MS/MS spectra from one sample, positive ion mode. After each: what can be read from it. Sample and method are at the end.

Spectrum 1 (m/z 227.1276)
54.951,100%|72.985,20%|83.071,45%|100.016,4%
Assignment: The ion is C12H19O4+. A better scan would help confirm this. Much of the strong signal is not assigned to this ion. Eluted at 48.2 min.

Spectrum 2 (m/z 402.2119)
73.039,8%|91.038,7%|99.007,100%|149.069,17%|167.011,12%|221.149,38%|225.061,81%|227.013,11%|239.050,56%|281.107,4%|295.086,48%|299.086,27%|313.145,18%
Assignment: Likely siloxane background ion. A better scan would help confirm this. (p = 0.93). Eluted at 48.2 min.

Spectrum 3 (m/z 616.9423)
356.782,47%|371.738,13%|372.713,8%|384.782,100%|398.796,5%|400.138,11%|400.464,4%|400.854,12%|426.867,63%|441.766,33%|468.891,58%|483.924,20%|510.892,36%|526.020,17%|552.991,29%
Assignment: Likely inorganic or metal-containing ion. (p = 0.65). Eluted at 48.2 min.

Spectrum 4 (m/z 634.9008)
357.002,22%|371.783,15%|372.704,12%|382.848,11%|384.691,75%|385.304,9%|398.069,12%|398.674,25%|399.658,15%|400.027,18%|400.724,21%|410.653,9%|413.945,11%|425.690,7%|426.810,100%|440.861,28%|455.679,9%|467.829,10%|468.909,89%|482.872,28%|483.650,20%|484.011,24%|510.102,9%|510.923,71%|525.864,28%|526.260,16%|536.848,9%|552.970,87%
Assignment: Likely inorganic or metal-containing ion. (p = 0.65). Eluted at 48.2 min.

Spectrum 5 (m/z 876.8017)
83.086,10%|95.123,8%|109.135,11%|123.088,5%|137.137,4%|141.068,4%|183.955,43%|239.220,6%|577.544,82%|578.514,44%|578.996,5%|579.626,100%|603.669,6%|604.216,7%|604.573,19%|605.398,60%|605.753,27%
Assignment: Best ion formula, uncertain: C55H106NO6+. Eluted at 48.2 min.

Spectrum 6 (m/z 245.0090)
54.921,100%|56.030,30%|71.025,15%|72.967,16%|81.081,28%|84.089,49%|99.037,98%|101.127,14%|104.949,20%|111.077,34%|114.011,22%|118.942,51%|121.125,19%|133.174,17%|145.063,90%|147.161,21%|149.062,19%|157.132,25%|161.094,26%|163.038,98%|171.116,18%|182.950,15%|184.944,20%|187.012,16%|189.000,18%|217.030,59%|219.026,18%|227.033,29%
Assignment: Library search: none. No confident formula. Eluted at 48.2 min.

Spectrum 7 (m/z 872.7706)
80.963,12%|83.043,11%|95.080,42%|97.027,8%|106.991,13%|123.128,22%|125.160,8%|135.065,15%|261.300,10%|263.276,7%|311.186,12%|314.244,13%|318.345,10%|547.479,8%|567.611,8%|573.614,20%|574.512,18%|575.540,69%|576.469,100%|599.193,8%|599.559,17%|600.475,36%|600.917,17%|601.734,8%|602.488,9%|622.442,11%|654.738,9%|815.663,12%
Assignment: Best ion formula, uncertain: C55H102NO6+. Much of the strong signal is not assigned to this ion. Eluted at 48.2 min.

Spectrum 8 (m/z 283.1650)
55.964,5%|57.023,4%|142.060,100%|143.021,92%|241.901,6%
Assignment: Best ion formula, uncertain: C14H23N2O4+. A better scan would help confirm this. Much of the strong signal is not assigned to this ion. Eluted at 48.2 min.

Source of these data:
Source: Homo sapiens
Instrument: Orbitrap Eclipse
Preparation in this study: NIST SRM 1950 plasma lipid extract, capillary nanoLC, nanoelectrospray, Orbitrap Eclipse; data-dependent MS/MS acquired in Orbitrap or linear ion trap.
Sample metadata: method: MS/MS in quadrupole linear ion trap; material: plasma (NIST SRM 1950 reference material)
Data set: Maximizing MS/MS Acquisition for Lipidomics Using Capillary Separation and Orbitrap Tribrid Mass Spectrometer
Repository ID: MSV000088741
